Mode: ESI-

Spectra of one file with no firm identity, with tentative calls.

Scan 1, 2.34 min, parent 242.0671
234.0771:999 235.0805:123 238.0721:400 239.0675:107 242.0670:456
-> Ion formula C10H12NO6-; adduct and structure open. Another ion of the same compound would help confirm this. Some main peaks are unassigned, so the spectrum may be mixed.

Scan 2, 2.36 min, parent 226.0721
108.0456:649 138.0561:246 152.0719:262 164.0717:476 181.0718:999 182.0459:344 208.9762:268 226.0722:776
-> Likely formula C10H13NO5 ([M-H]-, ion C10H12NO5-).
Peak formulas, by exact mass: 108.0456: C6H6NO-; 138.0561: C7H8NO2-; 152.0719: C8H10NO2-; 164.0717: C9H10NO2-; 182.0459: C8H8NO4-; 226.0722: C10H12NO5- precursor

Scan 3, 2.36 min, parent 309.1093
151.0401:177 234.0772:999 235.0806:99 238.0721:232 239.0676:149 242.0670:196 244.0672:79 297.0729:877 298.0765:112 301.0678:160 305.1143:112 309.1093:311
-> Likely formula C14H18N2O6 ([M-H]-, ion C14H17N2O6-). Class: Carboxylic acids and derivatives. A better scan would help confirm this.
Structure candidates for C14H18N2O6 [M-H]-, most likely first: CC(=O)NC(CO)C(=O)NC(Cc1ccc(O)cc1)C(=O)O (in silico): 0.20; other: 0.80
Peak formulas, by exact mass: 151.0401: C8H7O3-; 234.0772: C12H12NO4-; 238.0721: C11H12NO5-; 239.0676: C10H11N2O5-; 242.0670: C10H12NO6-; 309.1093: C14H17N2O6- precursor

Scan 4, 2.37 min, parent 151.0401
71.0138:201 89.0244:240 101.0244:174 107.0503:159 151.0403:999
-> Ion formula C8H7O3-; adduct and structure open.
Peak formulas, by exact mass: 71.0138: C3H3O2-; 101.0244: C4H5O3-; 107.0503: C7H7O-; 151.0403: C8H7O3- precursor

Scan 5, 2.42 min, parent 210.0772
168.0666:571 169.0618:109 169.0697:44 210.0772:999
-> Likely formula C10H13NO4 ([M-H]-, ion C10H12NO4-).
Peak formulas, by exact mass: 168.0666: C8H10NO3-; 210.0772: C10H12NO4- precursor

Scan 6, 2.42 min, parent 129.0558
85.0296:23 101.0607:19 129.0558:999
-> Ion formula C6H9O3-; adduct and structure open. A better scan would help confirm this.
Peak formulas, by exact mass: 85.0296: C4H5O2-; 101.0607: C5H9O2-; 129.0558: C6H9O3- precursor

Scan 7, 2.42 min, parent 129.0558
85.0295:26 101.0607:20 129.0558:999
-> Ion formula C6H9O3-; adduct and structure open. A better scan would help confirm this.
Peak formulas, by exact mass: 85.0295: C4H5O2-; 101.0607: C5H9O2-; 129.0558: C6H9O3- precursor

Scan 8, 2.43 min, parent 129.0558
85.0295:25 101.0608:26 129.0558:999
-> Ion formula C6H9O3-; adduct and structure open. A better scan would help confirm this.
Peak formulas, by exact mass: 85.0295: C4H5O2-; 101.0608: C5H9O2-; 129.0558: C6H9O3- precursor

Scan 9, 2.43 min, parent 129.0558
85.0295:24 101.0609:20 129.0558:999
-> Ion formula C6H9O3-; adduct and structure open. A better scan would help confirm this.
Peak formulas, by exact mass: 85.0295: C4H5O2-; 101.0609: C5H9O2-; 129.0558: C6H9O3- precursor

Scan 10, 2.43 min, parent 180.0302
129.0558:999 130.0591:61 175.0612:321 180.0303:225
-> Tentative composition C8H6NO4-. Some main peaks are unassigned, so the spectrum may be mixed.

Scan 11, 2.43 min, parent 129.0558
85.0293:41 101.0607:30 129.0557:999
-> Ion formula C6H9O3-; adduct and structure open. A better scan would help confirm this.
Peak formulas, by exact mass: 85.0293: C4H5O2-; 101.0607: C5H9O2-; 129.0557: C6H9O3- precursor

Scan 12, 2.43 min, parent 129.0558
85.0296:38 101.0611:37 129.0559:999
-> Ion formula C6H9O3-; adduct and structure open. A better scan would help confirm this.
Peak formulas, by exact mass: 85.0296: C4H5O2-; 101.0611: C5H9O2-; 129.0559: C6H9O3- precursor

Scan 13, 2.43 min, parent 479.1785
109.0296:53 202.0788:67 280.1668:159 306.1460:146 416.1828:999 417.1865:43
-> Small ions: 109.0296 C6H5O2-. Formula candidates: C21H27N4O9- (92% of fragment height). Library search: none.

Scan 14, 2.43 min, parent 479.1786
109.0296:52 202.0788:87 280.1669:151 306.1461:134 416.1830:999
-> Small ions: 109.0296 C6H5O2-. Formula candidates: C21H27N4O9- (100% of fragment height). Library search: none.

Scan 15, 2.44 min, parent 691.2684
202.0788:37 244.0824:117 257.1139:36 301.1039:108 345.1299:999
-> Possibly a dimer of the ion at 345.1299. Formula candidates: C28H43N4O16- (100% of fragment height). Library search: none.

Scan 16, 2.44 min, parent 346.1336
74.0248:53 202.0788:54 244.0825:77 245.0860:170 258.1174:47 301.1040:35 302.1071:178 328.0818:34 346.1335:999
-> Ion formula C14H21N2O8-; adduct and structure open. The selected precursor is its M+1 isotope peak.

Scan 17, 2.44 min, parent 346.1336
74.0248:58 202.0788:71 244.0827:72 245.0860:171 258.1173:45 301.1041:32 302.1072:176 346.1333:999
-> Ion formula C14H21N2O8-; adduct and structure open. The selected precursor is its M+1 isotope peak.

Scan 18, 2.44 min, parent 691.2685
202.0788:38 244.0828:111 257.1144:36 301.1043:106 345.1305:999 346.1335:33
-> Possibly a dimer of the ion at 345.1305. Formula candidates: C28H43N4O16- (100% of fragment height). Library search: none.

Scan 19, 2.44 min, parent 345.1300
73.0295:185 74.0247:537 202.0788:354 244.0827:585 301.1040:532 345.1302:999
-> Likely formula C14H22N2O8 ([M-H]-, ion C14H21N2O8-). A better scan would help confirm this.
Structure candidates for C14H22N2O8 [M-H]-, most likely first: Mytilin B, COC1=C(NCC(=O)O)CC(O)(CO)CC1=NC(C(=O)O)C(C)O: 0.26; CC(O)C(NC(=O)C1CCCN1C(CCC(=O)O)C(=O)O)C(=O)O (in silico): 0.08; other: 0.66
Peak formulas, by exact mass: 73.0295: C3H5O2-; 74.0247: C2H4NO2-; 244.0827: C10H14NO6-; 301.1040: C12H17N2O7-; 345.1302: C14H21N2O8- precursor
